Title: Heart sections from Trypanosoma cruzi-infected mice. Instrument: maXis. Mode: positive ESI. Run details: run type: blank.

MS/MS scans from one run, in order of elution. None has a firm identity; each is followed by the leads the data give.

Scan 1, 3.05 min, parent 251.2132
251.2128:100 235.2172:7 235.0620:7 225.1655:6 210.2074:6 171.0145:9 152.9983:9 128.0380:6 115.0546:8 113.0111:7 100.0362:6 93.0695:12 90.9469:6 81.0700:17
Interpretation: No annotation.

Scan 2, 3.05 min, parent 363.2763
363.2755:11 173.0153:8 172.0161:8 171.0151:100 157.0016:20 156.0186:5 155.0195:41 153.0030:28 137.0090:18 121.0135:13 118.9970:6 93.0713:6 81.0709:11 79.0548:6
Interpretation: By mass alone: 93.0713 C7H9+, 81.0709 C6H9+, 79.0548 C6H7+.

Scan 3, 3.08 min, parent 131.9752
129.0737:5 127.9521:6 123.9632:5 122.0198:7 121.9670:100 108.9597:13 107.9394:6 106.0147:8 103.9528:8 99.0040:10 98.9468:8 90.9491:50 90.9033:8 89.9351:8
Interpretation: Likely inorganic or metal-containing ion. A better scan would help confirm this.

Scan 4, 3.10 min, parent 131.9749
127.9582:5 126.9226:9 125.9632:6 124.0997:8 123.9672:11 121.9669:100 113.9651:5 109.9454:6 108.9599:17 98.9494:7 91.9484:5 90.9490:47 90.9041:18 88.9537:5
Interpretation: Likely inorganic or metal-containing ion. A better scan would help confirm this.

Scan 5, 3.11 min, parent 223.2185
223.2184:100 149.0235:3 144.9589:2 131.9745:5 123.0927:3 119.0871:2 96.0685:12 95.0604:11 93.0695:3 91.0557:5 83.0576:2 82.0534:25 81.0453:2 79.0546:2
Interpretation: Ranked ion formulas (unconfirmed): C14H27N2+ (62% of fragment height). The first would be C14H26N2 as [M+H]+. If C14H27N2+: fragment formulas: 123.0927 C7H11N2+, 119.0871 C9H11+, 95.0604 C5H7N2+, 93.0695 C7H9+, 91.0557 C7H7+, 81.0453 C4H5N2+, 79.0546 C6H7+.

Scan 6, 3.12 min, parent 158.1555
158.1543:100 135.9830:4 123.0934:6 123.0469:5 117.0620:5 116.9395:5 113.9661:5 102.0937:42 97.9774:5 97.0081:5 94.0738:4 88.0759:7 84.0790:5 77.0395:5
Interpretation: Tentative composition C9H20NO+. A better scan would help confirm this.

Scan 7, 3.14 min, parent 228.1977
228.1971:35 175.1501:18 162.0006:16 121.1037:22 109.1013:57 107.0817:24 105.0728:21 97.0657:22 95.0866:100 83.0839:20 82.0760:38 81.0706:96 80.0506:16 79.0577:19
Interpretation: The ion is C13H26NO2+. A better scan would help confirm this.
Fragment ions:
228.1971: precursor
175.1501: C13H19+ (loss of 2 H2O + NH3)
109.1013: C8H13+
97.0657: C6H9O+
95.0866: C7H11+
81.0706: C6H9+
80.0506: C5H6N+

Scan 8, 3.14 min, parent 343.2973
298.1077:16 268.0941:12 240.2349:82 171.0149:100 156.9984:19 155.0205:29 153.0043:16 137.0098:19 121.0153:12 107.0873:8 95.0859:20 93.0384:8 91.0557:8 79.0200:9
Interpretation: Tentative composition C19H39N2O3+. Some main peaks are unassigned, so the spectrum may be mixed.

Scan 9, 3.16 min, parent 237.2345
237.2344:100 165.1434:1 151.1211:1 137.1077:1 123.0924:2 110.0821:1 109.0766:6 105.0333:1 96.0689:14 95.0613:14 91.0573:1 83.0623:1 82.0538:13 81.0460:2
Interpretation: Likely formula C15H28N2 ([M+H]+, ion C15H29N2+).
Fragment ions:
237.2344: precursor
137.1077: C8H13N2+
123.0924: C7H11N2+
109.0766: C6H9N2+
95.0613: C5H7N2+
81.0460: C4H5N2+

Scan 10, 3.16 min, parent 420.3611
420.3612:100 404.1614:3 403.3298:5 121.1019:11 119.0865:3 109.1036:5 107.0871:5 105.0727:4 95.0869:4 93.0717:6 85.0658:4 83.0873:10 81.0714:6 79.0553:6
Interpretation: By mass alone: 121.1019 C9H13+, 119.0865 C9H11+, 107.0871 C8H11+, 95.0869 C7H11+, 81.0714 C6H9+, 79.0553 C6H7+.

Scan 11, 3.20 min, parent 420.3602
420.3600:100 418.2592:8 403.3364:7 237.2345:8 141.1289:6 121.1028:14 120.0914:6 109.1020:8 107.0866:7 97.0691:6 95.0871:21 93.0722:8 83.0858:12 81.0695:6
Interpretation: Ranked ion formulas (unconfirmed): C25H46N3O2+ (63% of fragment height). The first would be C25H45N3O2 as [M+H]+. If C25H46N3O2+: fragment formulas: 403.3364 C25H43N2O2+, 237.2345 C15H29N2+, 141.1289 C9H17O+, 121.1028 C9H13+, 109.1020 C8H13+, 107.0866 C8H11+, 95.0871 C7H11+, 83.0858 C6H11+, 81.0695 C6H9+. Losses from the precursor: NH3 to 403.3364.

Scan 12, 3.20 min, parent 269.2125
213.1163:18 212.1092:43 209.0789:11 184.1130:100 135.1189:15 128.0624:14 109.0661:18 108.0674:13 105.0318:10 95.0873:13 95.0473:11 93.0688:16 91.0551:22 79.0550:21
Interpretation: Tentative composition C16H29O3+. A better scan would help confirm this. Some main peaks are unassigned, so the spectrum may be mixed.

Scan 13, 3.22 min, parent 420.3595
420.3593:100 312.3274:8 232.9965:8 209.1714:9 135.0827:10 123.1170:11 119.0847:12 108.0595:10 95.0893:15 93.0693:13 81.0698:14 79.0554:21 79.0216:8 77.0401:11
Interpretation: By mass alone: 79.0554 C6H7+.

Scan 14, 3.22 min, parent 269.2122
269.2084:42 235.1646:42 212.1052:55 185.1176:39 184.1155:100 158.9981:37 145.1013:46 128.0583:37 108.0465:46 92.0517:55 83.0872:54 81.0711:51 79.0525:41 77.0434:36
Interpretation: The ion is C16H29O3+. A better scan would help confirm this. Some main peaks are unassigned, so the spectrum may be mixed.

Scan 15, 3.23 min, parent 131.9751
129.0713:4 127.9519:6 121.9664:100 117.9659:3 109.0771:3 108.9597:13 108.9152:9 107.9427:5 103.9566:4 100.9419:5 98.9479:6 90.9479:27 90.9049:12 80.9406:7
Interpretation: Likely inorganic or metal-containing ion.
